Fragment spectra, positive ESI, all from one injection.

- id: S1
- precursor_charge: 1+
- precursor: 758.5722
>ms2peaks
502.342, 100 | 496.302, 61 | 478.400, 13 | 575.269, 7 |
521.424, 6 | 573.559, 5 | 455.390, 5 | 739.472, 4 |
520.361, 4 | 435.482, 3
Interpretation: Ion formula probably C42H81NO8P+. A better scan would help confirm this. Estimated probability 0.69. Retention 2335 s. Collision energy 35.

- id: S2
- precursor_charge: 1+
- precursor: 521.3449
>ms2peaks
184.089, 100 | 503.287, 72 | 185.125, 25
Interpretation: Ion C26H51NO7P+, likely [M+H]+ of C26H50NO7P; structure open. Likely class: Glycerophospholipids. What was isolated is the M+1 isotope of that ion. Estimated probability 0.71. Retention 2335 s. Collision energy 35.

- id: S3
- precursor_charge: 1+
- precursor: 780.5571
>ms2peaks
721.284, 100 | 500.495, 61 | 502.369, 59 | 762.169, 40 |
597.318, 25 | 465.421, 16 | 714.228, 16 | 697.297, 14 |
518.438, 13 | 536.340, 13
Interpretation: Ion formula probably C42H80NNaO8P+. This ion alone may not settle the call. Much of the strong signal is not assigned to this ion. Retention 2335 s. Collision energy 35.

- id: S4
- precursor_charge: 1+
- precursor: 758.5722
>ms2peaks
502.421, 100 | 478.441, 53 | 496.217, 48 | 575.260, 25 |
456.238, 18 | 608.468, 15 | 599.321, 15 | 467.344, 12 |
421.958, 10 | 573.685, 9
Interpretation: Ion formula probably C42H81NO8P+. A better scan would help confirm this. Retention 2336 s. Collision energy 35.

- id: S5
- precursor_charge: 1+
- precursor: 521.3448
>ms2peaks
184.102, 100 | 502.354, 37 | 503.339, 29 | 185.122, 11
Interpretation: Ion C26H51NO7P+, likely [M+H]+ of C26H50NO7P; structure open. Likely class: Glycerophospholipids. What was isolated is the M+1 isotope of that ion. Estimated probability 0.71. Retention 2336 s. Collision energy 35.

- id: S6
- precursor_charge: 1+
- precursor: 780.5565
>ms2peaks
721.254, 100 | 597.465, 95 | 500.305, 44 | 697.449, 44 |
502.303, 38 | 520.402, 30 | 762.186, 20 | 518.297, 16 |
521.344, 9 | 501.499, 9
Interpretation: Ion formula probably C42H80NNaO8P+. This ion alone may not settle the call. Much of the strong signal is not assigned to this ion. Retention 2337 s. Collision energy 35.

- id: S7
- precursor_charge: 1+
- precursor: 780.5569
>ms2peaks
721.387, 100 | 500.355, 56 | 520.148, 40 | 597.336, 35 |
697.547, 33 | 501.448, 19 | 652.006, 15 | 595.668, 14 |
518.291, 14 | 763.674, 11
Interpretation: Ion formula probably C42H80NNaO8P+. This ion alone may not settle the call. Much of the strong signal is not assigned to this ion. Retention 2338 s. Collision energy 35.

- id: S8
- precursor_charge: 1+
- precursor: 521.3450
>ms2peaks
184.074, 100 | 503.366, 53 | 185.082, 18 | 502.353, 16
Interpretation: Tentatively the lipid LPC 18:2 (C26H50NO7P, [M+H]+). What was isolated is the M+1 isotope of that ion. Estimated probability 0.64. Retention 2339 s. Collision energy 35.

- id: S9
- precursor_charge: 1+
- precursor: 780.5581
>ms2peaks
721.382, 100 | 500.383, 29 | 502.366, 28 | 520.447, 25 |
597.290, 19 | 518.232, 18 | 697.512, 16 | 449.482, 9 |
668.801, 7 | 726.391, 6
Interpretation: Ion formula probably C42H80NNaO8P+. This ion alone may not settle the call. Much of the strong signal is not assigned to this ion. Retention 2340 s. Collision energy 35.

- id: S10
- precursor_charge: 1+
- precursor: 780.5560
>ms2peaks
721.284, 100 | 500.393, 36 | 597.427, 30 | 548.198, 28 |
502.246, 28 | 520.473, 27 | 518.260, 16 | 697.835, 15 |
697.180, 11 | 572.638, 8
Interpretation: Ion formula probably C42H80NNaO8P+. This ion alone may not settle the call. Much of the strong signal is not assigned to this ion. Retention 2346 s. Collision energy 35.

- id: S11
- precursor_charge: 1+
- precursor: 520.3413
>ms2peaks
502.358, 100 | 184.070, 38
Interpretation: Ion formula probably C26H51NO7P+. A better scan would help confirm this. Much of the strong signal is not assigned to this ion. Retention 2369 s. Collision energy 35.

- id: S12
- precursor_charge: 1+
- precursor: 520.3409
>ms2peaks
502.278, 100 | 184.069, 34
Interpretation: Ion formula probably C26H51NO7P+. A better scan would help confirm this. Much of the strong signal is not assigned to this ion. Retention 2371 s. Collision energy 35.

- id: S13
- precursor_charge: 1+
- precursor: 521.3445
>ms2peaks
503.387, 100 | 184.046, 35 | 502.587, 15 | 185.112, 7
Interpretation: Ion formula probably C26H51NO7P+. What was isolated is the M+1 isotope of that ion. Retention 2372 s. Collision energy 35.

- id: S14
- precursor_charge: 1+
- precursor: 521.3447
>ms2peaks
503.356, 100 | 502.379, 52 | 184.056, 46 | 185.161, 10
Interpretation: Ion formula probably C26H51NO7P+. What was isolated is the M+1 isotope of that ion. Retention 2373 s. Collision energy 35.

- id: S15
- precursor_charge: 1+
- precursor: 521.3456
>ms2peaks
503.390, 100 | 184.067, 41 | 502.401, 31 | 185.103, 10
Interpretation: Ion formula probably C26H51NO7P+. What was isolated is the M+1 isotope of that ion. Retention 2376 s. Collision energy 35.

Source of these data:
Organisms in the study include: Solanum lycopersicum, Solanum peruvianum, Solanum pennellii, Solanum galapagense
Instrument: LTQ-FT (Thermo Fisher Scientific)
This injection: tissue: fruit; cultivar: LA1408; organism: Solanum galapagense
Project: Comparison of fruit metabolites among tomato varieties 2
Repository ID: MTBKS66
